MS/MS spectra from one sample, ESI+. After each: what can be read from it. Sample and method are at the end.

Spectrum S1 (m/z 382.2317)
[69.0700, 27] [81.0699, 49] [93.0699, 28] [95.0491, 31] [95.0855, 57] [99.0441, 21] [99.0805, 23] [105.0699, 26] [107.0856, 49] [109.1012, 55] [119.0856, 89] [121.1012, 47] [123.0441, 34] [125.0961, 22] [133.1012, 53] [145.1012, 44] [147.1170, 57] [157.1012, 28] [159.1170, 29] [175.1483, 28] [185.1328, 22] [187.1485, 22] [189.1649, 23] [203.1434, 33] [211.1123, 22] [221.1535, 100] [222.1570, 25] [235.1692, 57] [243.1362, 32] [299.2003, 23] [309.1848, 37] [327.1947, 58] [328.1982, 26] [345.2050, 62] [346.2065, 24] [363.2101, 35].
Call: Small ions: 147.1170 C11H15+, 119.0856 C9H11+, 95.0855 C7H11+. RT = 290 s

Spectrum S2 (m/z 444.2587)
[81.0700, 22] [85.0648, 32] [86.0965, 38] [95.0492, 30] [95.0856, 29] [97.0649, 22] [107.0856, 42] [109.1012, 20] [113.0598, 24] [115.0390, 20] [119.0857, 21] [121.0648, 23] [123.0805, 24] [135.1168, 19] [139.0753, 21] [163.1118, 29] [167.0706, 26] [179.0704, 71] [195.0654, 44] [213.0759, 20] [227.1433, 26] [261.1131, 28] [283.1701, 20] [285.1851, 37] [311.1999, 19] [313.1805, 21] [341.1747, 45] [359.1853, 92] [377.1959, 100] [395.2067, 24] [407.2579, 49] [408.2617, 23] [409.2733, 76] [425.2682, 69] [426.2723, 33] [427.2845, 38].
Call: Peaks explained: 377.1959 C21H29O6+, 359.1853 C21H27O5+. Tentative composition C22H38NO8+. RT = 290 s

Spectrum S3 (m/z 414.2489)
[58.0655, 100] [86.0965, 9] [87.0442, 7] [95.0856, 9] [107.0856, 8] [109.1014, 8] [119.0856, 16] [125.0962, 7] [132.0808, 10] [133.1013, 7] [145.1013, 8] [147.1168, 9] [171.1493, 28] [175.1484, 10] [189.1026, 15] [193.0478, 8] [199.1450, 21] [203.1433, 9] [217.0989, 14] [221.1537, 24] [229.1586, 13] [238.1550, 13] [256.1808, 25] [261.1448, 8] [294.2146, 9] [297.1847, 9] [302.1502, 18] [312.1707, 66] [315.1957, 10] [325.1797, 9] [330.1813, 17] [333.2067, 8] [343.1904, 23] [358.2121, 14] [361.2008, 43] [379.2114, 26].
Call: Assigned ions: 379.2114 C21H31O6+, 361.2008 C21H29O5+. Composition C21H36NO7+; not identified further. RT = 290 s

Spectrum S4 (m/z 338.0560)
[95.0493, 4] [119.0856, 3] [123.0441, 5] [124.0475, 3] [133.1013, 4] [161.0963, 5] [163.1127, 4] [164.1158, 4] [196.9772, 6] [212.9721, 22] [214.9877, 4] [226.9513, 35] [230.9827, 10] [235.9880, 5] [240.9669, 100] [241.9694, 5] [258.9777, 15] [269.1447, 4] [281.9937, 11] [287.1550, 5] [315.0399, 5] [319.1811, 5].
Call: Reads as inorganic or metal-containing ion. RT = 291 s

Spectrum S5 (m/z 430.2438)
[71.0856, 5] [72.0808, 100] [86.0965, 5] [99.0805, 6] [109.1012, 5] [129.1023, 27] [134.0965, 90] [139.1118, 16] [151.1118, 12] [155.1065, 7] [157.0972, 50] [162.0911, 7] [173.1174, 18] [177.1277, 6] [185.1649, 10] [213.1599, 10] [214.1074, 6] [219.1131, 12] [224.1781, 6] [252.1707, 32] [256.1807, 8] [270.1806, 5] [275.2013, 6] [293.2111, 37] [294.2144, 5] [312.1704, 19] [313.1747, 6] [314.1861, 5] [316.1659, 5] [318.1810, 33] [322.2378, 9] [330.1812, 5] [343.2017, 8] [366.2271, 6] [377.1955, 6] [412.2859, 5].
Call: Main product ions: 293.2111 C18H29O3+, 157.0972 C7H13N2O2+, 134.0965 C9H12N+, 72.0808 C4H10N+. Tentative composition C22H32N5O4+. RT = 292 s

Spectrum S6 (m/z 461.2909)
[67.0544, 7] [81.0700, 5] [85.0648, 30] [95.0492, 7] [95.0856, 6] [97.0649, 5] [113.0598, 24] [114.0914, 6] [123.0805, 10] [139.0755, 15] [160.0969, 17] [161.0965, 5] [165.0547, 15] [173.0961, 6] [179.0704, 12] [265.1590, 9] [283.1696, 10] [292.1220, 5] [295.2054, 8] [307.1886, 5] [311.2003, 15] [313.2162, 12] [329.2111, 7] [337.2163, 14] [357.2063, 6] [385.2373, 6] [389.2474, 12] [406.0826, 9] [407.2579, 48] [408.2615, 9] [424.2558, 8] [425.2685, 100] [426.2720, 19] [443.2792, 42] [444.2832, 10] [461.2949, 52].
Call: Tentative formulas, best first: C27H41O6+ (72% of fragment height). Under C27H41O6+: fragments: 443.2792 C27H39O5+, 425.2685 C27H37O4+, 407.2579 C27H35O3+, 311.2003 C21H27O2+, 113.0598 C6H9O2+, 85.0648 C5H9O+. RT = 292 s

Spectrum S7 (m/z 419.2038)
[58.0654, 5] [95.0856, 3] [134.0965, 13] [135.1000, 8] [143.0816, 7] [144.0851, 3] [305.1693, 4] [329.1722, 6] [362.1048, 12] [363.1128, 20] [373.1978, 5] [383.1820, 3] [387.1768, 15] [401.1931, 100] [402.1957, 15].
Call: Peaks explained: 401.1931 C21H30NaO6+, 387.1768 C20H28NaO6+, 373.1978 C20H30NaO5+, 329.1722 C18H26NaO4+. Ion C21H32NaO7+, likely [M+Na]+ of C21H32O7; structure open. RT = 292 s

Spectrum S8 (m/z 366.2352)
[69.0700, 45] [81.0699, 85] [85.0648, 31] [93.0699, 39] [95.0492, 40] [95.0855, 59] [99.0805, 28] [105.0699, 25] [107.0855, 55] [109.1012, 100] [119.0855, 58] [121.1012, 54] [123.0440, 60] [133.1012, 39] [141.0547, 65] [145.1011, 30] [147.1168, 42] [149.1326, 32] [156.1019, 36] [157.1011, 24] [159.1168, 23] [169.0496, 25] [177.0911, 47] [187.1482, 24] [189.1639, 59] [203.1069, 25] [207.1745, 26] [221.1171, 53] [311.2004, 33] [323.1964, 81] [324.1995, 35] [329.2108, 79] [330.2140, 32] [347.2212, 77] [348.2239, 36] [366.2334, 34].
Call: Tentative composition C21H33O5+. The selected precursor is its M+1 isotope peak. RT = 293 s

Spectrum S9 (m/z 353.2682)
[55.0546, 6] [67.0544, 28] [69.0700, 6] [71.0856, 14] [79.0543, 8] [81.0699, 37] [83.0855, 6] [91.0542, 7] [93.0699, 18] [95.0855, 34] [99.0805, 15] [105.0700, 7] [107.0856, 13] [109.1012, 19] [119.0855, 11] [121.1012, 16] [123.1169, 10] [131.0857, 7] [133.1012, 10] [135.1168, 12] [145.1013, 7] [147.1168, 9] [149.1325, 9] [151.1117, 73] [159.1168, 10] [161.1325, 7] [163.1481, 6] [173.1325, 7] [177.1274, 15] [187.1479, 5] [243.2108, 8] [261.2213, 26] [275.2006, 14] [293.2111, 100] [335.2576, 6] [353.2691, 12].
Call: Fragment formulas: 293.2111 C18H29O3+, 151.1117 C10H15O+, 81.0699 C6H9+. A weak lead: MG 18:3, C21H36O4, [M+H]+. RT = 294 s

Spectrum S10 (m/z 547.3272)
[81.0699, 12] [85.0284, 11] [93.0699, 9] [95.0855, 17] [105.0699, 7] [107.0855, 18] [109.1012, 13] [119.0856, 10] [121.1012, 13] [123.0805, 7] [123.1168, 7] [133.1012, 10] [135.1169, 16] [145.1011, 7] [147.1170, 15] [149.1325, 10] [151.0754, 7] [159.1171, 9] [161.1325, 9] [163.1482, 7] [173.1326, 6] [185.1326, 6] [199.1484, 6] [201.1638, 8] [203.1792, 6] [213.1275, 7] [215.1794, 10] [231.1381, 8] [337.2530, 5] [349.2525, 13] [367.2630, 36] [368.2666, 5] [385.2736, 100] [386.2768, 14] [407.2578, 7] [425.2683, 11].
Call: Fragment formulas: 385.2736 C25H37O3+, 367.2630 C25H35O2+, 107.0855 C8H11+. Ion C31H47O8+, likely [M+H]+ of C31H46O8; structure open. RT = 294 s

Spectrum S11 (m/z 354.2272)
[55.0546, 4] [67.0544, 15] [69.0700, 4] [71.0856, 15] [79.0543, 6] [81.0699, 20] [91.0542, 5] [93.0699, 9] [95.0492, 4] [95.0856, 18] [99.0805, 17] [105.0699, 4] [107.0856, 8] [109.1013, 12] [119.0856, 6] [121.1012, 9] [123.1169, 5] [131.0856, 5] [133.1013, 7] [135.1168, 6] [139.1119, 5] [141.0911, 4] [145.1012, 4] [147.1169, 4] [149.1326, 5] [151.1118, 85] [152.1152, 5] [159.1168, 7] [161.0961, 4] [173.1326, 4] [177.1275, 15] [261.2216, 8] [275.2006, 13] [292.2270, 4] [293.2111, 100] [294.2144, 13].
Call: Fragments: 293.2111 C18H29O3+, 151.1118 C10H15O+, 99.0805 C6H11O+, 95.0856 C7H11+, 81.0699 C6H9+, 71.0856 C5H11+. Tentative composition C19H32NO5+. RT = 295 s

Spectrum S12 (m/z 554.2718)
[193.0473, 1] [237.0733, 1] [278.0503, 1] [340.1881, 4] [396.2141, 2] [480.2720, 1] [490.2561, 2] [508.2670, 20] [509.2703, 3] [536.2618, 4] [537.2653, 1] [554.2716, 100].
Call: Assigned ions: 536.2618 C29H39NNaO7+, 508.2670 C28H39NNaO6+, 490.2561 C28H37NNaO5+, 340.1881 C19H27NNaO3+. Tentative composition C29H41NNaO8+. RT = 295 s

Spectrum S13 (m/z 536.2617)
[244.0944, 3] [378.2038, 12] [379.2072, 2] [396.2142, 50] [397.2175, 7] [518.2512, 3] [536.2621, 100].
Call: Peaks explained: 396.2142 C22H31NNaO4+, 378.2038 C22H29NNaO3+. Ion C29H39NNaO7+, likely [M+Na]+ of C29H39NO7; structure open. RT = 295 s

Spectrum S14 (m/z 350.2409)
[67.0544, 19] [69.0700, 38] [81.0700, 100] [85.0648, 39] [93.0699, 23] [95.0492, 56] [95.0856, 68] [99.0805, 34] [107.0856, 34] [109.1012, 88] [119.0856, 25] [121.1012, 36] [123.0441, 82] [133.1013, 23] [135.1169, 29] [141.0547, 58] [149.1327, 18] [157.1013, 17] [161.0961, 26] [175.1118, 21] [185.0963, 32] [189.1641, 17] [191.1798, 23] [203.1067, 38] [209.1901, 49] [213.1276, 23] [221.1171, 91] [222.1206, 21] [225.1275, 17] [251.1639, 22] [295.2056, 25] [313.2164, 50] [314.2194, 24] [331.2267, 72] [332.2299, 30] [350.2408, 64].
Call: Composition C21H33O4+; not identified further. The selected precursor is its M+1 isotope peak. RT = 296 s

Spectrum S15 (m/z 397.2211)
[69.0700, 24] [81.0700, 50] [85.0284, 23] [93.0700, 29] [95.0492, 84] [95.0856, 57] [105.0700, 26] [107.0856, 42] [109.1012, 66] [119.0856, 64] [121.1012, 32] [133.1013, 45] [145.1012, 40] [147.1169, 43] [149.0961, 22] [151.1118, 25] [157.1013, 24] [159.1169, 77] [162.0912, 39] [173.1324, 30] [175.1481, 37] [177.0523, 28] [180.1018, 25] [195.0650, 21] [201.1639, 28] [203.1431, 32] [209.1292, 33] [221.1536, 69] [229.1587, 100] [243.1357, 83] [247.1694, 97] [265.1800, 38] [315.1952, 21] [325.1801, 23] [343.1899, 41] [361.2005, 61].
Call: Fragments: 247.1694 C16H23O2+, 229.1587 C16H21O+, 95.0492 C6H7O+. Tentative composition C21H33O7+. RT = 297 s

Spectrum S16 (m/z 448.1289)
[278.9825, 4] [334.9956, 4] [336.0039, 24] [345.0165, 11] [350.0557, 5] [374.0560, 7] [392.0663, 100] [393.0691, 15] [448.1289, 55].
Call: Reads as metal adduct ion. RT = 297 s

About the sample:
Sample origin: Alternaria
Acquired on: Q Exactive
Extract: ethyl acetate
Method: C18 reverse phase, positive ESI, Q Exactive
Material: fungal culture extract
Time: 3 weeks
Title: Chemical and Genetic Fungal Diversity
